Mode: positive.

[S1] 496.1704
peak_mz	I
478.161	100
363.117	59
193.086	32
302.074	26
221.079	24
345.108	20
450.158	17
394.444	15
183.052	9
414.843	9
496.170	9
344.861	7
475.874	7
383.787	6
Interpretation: Tentative composition C25H26N3O8+. (p = 0.61). Retention 5.9 min.

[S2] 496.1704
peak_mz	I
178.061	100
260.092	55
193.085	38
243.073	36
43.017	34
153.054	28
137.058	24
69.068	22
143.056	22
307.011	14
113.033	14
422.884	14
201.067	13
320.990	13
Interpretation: Tentative composition C25H26N3O8+. This scan alone may not settle the call. (p = 0.78). Retention 5.9 min.

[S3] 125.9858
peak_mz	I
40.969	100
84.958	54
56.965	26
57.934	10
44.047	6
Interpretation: Reads as inorganic or metal-containing ion. This scan alone may not settle the call. (p = 0.78). Retention 5.9 min.

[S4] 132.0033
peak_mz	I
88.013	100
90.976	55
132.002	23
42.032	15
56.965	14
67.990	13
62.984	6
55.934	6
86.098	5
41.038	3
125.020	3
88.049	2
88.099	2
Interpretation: Probably not a sample metabolite as such: salt cluster ion, C3H4NO2Na2+. This scan alone may not settle the call. (p = 0.95). Retention 5.9 min.

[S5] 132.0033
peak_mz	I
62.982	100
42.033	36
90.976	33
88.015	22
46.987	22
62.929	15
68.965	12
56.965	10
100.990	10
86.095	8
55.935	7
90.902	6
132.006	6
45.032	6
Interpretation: Reads as inorganic or metal-containing ion. (p = 0.80). Retention 5.9 min.

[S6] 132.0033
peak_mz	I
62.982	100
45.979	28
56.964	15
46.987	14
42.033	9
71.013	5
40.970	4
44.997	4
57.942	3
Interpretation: Reads as inorganic or metal-containing ion. (p = 0.80). Retention 5.9 min.

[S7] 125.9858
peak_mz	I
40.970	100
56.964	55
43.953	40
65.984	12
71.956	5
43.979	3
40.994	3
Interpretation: Reads as inorganic or metal-containing ion. (p = 0.80). Retention 5.9 min.

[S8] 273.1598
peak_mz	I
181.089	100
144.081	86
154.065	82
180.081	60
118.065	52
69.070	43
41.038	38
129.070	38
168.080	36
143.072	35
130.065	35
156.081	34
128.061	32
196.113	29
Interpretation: Tentatively CC(C)=CCc1cccc2[nH]cc(CC(N)C(=O)O)c12 or a related isomer (C16H20N2O2, [M+H]+). Likely class: Indoles and derivatives. (p = 0.50). Retention 5.9 min.
Structure candidates for C16H20N2O2 [M+H]+, most likely first: CC(C)=CCc1cccc2[nH]cc(CC(N)C(=O)O)c12: 0.40 | 7-(3-methylbut-2-enyl)-tryptophan, CC(C)=CCc1cccc2c(CC(N)C(=O)O)c[nH]c12: 0.08 | C=CC(C)(C)c1cccc2c(CC(N)C(=O)O)c[nH]c12: 0.04 | C=CC(C)(C)c1cccc2[nH]cc(CC(N)C(=O)O)c12: 0.04 | not listed: 0.44

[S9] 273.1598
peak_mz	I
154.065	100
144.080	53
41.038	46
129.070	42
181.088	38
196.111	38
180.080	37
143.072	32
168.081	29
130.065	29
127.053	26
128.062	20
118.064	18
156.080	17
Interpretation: Tentatively CC(C)=CCc1cccc2[nH]cc(CC(N)C(=O)O)c12 or a related isomer (C16H20N2O2, [M+H]+). (p = 0.50). Retention 5.9 min.
Structure candidates for C16H20N2O2 [M+H]+, most likely first: CC(C)=CCc1cccc2[nH]cc(CC(N)C(=O)O)c12: 0.40 | 7-(3-methylbut-2-enyl)-tryptophan, CC(C)=CCc1cccc2c(CC(N)C(=O)O)c[nH]c12: 0.08 | C=CC(C)(C)c1cccc2c(CC(N)C(=O)O)c[nH]c12: 0.04 | C=CC(C)(C)c1cccc2[nH]cc(CC(N)C(=O)O)c12: 0.04 | not listed: 0.44

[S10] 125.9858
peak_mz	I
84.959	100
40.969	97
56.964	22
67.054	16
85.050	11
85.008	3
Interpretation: Reads as inorganic or metal-containing ion. (p = 0.80). Retention 5.9 min.

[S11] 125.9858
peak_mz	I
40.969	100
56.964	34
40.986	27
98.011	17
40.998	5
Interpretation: Reads as inorganic or metal-containing ion. This scan alone may not settle the call. (p = 0.78). Retention 5.9 min.

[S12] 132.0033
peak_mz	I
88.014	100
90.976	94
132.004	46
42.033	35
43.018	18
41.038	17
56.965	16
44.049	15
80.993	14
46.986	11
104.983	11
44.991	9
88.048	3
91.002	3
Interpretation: Probably not a sample metabolite as such: salt cluster ion, C3H4NO2Na2+. This scan alone may not settle the call. (p = 0.95). Retention 5.9 min.

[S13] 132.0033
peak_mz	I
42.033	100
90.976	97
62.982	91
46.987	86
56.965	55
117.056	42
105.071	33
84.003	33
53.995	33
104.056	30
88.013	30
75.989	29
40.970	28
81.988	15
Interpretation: Reads as inorganic or metal-containing ion. This scan alone may not settle the call. (p = 0.78). Retention 5.9 min.

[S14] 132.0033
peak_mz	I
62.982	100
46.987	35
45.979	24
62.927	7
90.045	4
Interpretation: Reads as inorganic or metal-containing ion. (p = 0.80). Retention 6.0 min.

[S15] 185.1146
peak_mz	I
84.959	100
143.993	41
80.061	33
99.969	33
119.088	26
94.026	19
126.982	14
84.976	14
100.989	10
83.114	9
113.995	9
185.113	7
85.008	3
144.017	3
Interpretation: Reads as inorganic or metal-containing ion. This scan alone may not settle the call. (p = 0.78). Retention 6.0 min.

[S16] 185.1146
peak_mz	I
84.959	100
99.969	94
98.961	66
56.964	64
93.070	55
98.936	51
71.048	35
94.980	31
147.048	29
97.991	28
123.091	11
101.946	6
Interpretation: Reads as inorganic or metal-containing ion. This scan alone may not settle the call. (p = 0.78). Retention 6.0 min.

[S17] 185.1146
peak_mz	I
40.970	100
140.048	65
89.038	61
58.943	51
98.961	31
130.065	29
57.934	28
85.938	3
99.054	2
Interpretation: Reads as inorganic or metal-containing ion. This scan alone may not settle the call. (p = 0.78). Retention 6.0 min.

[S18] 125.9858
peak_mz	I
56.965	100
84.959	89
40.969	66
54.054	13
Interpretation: Reads as inorganic or metal-containing ion. (p = 0.65). Retention 6.0 min.

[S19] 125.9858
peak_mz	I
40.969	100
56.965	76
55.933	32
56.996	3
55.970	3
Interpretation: Reads as inorganic or metal-containing ion. (p = 0.80). Retention 6.0 min.

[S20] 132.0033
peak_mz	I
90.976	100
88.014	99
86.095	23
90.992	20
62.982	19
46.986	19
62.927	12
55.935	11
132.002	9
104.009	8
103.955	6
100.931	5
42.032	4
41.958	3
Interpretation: Reads as inorganic or metal-containing ion. This scan alone may not settle the call. (p = 0.78). Retention 6.0 min.

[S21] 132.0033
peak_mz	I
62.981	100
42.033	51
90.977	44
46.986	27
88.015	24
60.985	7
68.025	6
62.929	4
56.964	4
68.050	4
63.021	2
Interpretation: Reads as inorganic or metal-containing ion. (p = 0.80). Retention 6.0 min.

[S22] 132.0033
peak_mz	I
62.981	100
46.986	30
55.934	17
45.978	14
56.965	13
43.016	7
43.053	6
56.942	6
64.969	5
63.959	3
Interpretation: Reads as inorganic or metal-containing ion. (p = 0.80). Retention 6.0 min.

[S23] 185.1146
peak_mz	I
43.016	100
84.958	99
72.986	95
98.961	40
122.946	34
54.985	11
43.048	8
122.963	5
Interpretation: Reads as inorganic or metal-containing ion. This scan alone may not settle the call. (p = 0.78). Retention 6.0 min.

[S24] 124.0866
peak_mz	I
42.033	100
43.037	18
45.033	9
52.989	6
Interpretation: Likely formula C6H9N3 ([M+H]+, ion C6H10N3+). (p = 0.89). Retention 6.0 min.
Structure candidates for C6H9N3 [M+H]+, most likely first: 2-amino-4,6-dimethylpyrimidine, Cc1cc(C)nc(N)n1: 0.27 | 3,3'-Iminobispropanenitrile, N#CCCNCCC#N: 0.07 | benzene-1,3,5-triamine, Nc1cc(N)cc(N)c1: 0.06 | not listed: 0.60

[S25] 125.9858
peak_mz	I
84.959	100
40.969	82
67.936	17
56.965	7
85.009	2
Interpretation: Reads as inorganic or metal-containing ion. (p = 0.80). Retention 6.0 min.

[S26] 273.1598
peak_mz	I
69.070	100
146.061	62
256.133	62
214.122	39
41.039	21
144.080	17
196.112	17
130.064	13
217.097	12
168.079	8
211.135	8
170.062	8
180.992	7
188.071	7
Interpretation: Likely formula C16H20N2O2 ([M+H]+, ion C16H21N2O2+). (p = 0.88). Retention 6.0 min.
Structure candidates for C16H20N2O2 [M+H]+, most likely first: 2-amino-3-[1-(3-methylbut-2-enyl)indol-3-yl]propanoic acid, CC(C)=CCn1cc(CC(N)C(=O)O)c2ccccc21: 0.05 | CC(C)=CCc1cccc2[nH]cc(CC(N)C(=O)O)c12: 0.04 | 7-(3-methylbut-2-enyl)-tryptophan, CC(C)=CCc1cccc2c(CC(N)C(=O)O)c[nH]c12: 0.03 | R-n-dmat, C=CC(C)(C)n1cc(CC(N)C(=O)O)c2ccccc21: 0.03 | not listed: 0.85

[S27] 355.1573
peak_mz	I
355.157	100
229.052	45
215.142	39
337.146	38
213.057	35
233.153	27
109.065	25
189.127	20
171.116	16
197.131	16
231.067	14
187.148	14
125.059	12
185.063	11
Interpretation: Likely formula C18H26O5S ([M+H]+, ion C18H27O5S+). This scan alone may not settle the call. (p = 0.77). Retention 6.1 min.
Structure candidates for C18H26O5S [M+H]+, most likely first: 19-nortestosterone sulfate, CC12CCC3C4CCC(=O)C=C4CCC3C1CCC2OS(=O)(=O)O: 0.08 | CC1CCCC=CC2CC(O)CC2C2OC(=O)CSC2CC(=O)O1: 0.03 | not listed: 0.89

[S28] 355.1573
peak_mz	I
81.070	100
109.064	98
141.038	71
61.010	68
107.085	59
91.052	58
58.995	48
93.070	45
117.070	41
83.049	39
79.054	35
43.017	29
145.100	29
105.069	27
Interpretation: Likely formula C18H26O5S ([M+H]+, ion C18H27O5S+). (p = 0.82). Retention 6.1 min.
Structure candidates for C18H26O5S [M+H]+, most likely first: 19-nortestosterone sulfate, CC12CCC3C4CCC(=O)C=C4CCC3C1CCC2OS(=O)(=O)O: 0.09 | CC1CCCC=CC2CC(O)CC2C2OC(=O)CSC2CC(=O)O1: 0.03 | not listed: 0.88

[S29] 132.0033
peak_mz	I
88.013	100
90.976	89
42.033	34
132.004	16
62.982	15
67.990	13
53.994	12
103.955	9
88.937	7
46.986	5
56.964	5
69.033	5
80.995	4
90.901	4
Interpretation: Reads as inorganic or metal-containing ion. This scan alone may not settle the call. (p = 0.78). Retention 6.1 min.

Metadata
Species: Aspergillus section Flavi
Acquired on: Agilent Quadrupole Time-of-Flight LC/MS
Preparation in this study: Three-point inoculation on CYA, 7 days at 25 C in the dark; plugs extracted with isopropanol:ethyl acetate (1:3) with 1% formic acid, sonicated, dried, redissolved in methanol; Agilent QTOF LC-MS/MS, positive ESI.
Medium: Czapek yeast agar (CYA)
Time: 7 days
Material: agar culture plugs
Extract: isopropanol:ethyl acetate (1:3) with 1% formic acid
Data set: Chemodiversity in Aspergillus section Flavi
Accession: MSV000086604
